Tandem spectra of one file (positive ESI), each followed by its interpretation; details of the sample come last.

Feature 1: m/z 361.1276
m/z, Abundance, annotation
119.048, 12, C8H7O+
121.064, 81, C8H9O+
137.060, 100, C8H9O2+
138.063, 8, 
151.039, 8, C8H7O3+
165.054, 16, C9H9O3+
175.076, 8, C11H11O2+
187.076, 21, 
189.091, 7, C12H13O2+
248.083, 9, 
255.066, 13, C15H11O4+
256.069, 8, 
263.105, 9, 
270.088, 22, C16H14O4+•
271.094, 9, 
276.079, 7, 
279.101, 8, C18H15O3+ loss of CH6O4
291.102, 16, 
Call: C19H21O7+; most likely C19H20O7 as [M+H]+. No structure assigned. Elutes at 4.7 min.

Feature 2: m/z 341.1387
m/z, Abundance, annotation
103.054, 5, C8H7+
121.064, 100, C8H9O+
122.068, 11, 
137.059, 34, C8H9O2+
175.073, 5, 
187.075, 11, C12H11O2+
203.085, 4, C16H11+
211.075, 7, C14H11O2+
231.079, 6, 
239.070, 6, C15H11O3+
248.082, 6, 
255.065, 7, C15H11O4+ loss of C5H10O
263.106, 10, C18H15O2+ loss of C2H6O3
270.091, 11, 
271.094, 6, 
276.078, 6, 
279.101, 6, C18H15O3+ loss of C2H6O2
291.103, 12, 
Call: Tentatively pinoresinol, COc1cc(C2OCC3C(c4ccc(O)c(OC)c4)OCC23)ccc1O or a related isomer (C20H22O6, [M+H-H2O]+). Elutes at 4.7 min.
Ranked candidates for C20H22O6 [M+H-H2O]+: pinoresinol, COc1cc(C2OCC3C(c4ccc(O)c(OC)c4)OCC23)ccc1O 0.26 | COc1ccc(C2OCC3C(c4ccc(OC)c(O)c4)OCC23)cc1O 0.03 | not listed 0.71

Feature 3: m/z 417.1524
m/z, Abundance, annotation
121.065, 15, C8H9O+
137.060, 30, C8H9O2+
145.065, 10, C10H9O+
151.039, 56, C8H7O3+
157.065, 6, C11H9O+
173.059, 5, C11H9O2+
187.076, 7, C12H11O2+
203.069, 12, 
205.086, 8, C12H13O3+
233.079, 5, C11H14NaO4+
265.067, 9, C11H14NaO6+
325.107, 8, C19H17O5+ loss of CH9NaO3
353.098, 15, 
357.130, 33, C18H22NaO6+ loss of C2H4O2
358.135, 6, 
385.126, 100, C19H22NaO7+ loss of CH4O
386.128, 19, 
417.151, 61, precursor
Call: C20H26NaO8+; most likely C20H26O8 as [M+Na]+. No structure assigned. This scan alone may not settle the call. Elutes at 4.8 min.

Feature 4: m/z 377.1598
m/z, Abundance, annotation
91.054, 6, C7H7+
93.069, 3, 
103.055, 4, 
119.049, 9, C8H7O+
121.065, 80, C8H9O+
122.069, 6, 
137.059, 100, C8H9O2+
138.063, 5, 
139.039, 4, 
151.038, 11, C8H7O3+
165.055, 42, C9H9O3+
166.058, 2, 
Call: C20H25O7+; most likely C20H24O7 as [M+H]+. No structure assigned. Elutes at 4.8 min.
Ranked candidates for C20H24O7 [M+H]+: CC=C1C(OC)OC=C(C(=O)OC)C1CC(=O)OCCc1ccc(O)cc1 0.15 | not listed 0.85

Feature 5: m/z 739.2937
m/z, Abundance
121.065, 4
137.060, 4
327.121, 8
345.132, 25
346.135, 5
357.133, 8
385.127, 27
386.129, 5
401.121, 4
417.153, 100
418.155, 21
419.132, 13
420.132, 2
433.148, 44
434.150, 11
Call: Candidate ion formulas, none certain: C34H47N2O16+ (score 0.08, explains 93%). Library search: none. Elutes at 4.8 min.

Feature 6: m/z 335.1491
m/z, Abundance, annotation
91.055, 11, C7H7+
107.049, 4, 
119.049, 20, C8H7O+
121.065, 3, 
125.061, 2, 
137.060, 100, C8H9O2+
138.062, 7, 
139.074, 3, 
151.075, 31, C9H11O2+
152.078, 3, 
167.069, 2, 
Call: C18H23O6+; most likely C18H22O6 as [M+H]+. No structure assigned. Elutes at 4.9 min.

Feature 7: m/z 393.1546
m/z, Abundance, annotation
91.054, 7, C7H7+
95.048, 2, 
119.050, 16, C8H7O+
137.060, 76, C8H9O2+
138.062, 5, 
139.038, 7, C7H7O3+
151.040, 7, 
151.075, 100, C9H11O2+
152.078, 9, 
165.055, 8, C9H9O3+
183.064, 3, 
225.078, 4, 
Call: C20H25O8+; most likely C20H24O8 as [M+H]+. No structure assigned. Elutes at 5.2 min.

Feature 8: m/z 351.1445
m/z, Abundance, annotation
91.054, 3, 
107.050, 2, 
119.050, 12, C8H7O+
120.050, 3, 
123.044, 3, 
137.060, 100, C8H9O2+
138.061, 9, 
141.046, 2, 
155.071, 12, C8H11O3+
183.063, 5, 
197.081, 5, C10H13O4+
Call: C18H23O7+; most likely C18H22O7 as [M+H]+. No structure assigned. Likely class: Phenols. Elutes at 5.5 min.

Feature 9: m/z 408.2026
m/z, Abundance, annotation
119.049, 7, C8H7O+
121.065, 26, C8H9O+
125.019, 6, 
137.060, 100, C8H9O2+
138.065, 9, 
151.042, 5, 
151.076, 38, C9H11O2+
211.060, 8, C10H11O5+
239.090, 8, C12H15O5+
Call: Tentative composition C21H30NO7+. Elutes at 5.5 min.

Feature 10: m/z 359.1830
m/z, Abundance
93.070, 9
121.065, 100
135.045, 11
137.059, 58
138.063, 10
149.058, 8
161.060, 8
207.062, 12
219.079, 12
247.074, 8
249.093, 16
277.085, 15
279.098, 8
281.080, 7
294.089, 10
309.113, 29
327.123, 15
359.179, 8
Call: Fragments with one fitting formula: 121.065 C8H9O+, 93.070 C7H9+. Formula: undetermined. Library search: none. Elutes at 5.6 min.

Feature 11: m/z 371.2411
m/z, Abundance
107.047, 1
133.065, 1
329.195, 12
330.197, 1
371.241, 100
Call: Tentative composition C18H36NaO6+. This scan alone may not settle the call. Elutes at 5.7 min.

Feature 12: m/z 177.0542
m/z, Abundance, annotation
91.054, 4, 
93.034, 7, C6H5O+ loss of C4H4O2
111.046, 3, 
121.030, 46, 
149.023, 100, C8H5O3+ loss of C2H4
150.025, 12, 
167.034, 3, 
Call: [M+H-H2O]+ of C10H10O4; best candidate, uncertain: Monoethyl phthalate, CCOC(=O)c1ccccc1C(=O)O. Likely class: Benzene and substituted derivatives. Elutes at 5.7 min.
Ranked candidates for C10H10O4 [M+H-H2O]+: Monoethyl phthalate, CCOC(=O)c1ccccc1C(=O)O 0.60 | not listed 0.40

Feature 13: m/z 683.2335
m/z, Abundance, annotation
107.051, 5, 
139.039, 13, C7H7O3+
167.070, 8, C9H11O3+
183.066, 6, 
225.075, 24, C11H13O5+
229.086, 25, C14H13O3+
230.087, 4, 
239.073, 5, 
257.080, 100, C15H13O4+
258.085, 24, 
259.095, 8, 
275.090, 37, C15H15O5+
276.095, 7, 
437.194, 61, C26H29O6+
438.198, 50, C33H26O+•
439.198, 6, 
441.151, 8, 
467.137, 4, 
Call: Tentative composition C35H39O14+. Elutes at 6.3 min.

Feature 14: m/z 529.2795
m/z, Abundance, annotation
327.190, 3, 
365.231, 55, C21H33O5+
366.234, 20, 
526.320, 3, 
527.338, 19, 
529.279, 100, precursor
Call: Tentative composition C30H41O8+. Elutes at 6.4 min.

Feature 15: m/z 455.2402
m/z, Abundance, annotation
109.100, 7, C8H13+
135.118, 3, 
147.115, 5, 
148.048, 3, 
155.106, 3, C9H15O2+
171.115, 3, 
177.164, 3, C13H21+
187.037, 4, C9H8NaO3+
189.164, 6, C14H21+
191.179, 4, C14H23+
201.164, 3, C15H21+
229.144, 6, C12H21O4+
281.171, 4, 
291.194, 31, C16H28NaO3+
292.196, 11, 
411.359, 3, 
435.271, 5, 
455.242, 100, precursor
Call: C25H36NaO6+; most likely C25H36O6 as [M+Na]+. No structure assigned. Elutes at 6.7 min.

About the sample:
Source given for the study: food metagenome
Mass spectrometer: maXis
Sample metadata: method: C18 RP-UHPLC, Bruker maXis Impact Q-TOF, positive mode LC-MS/MS; extract: ethanol; material: food and beverage
Study: Global Foodomics dataset 3500
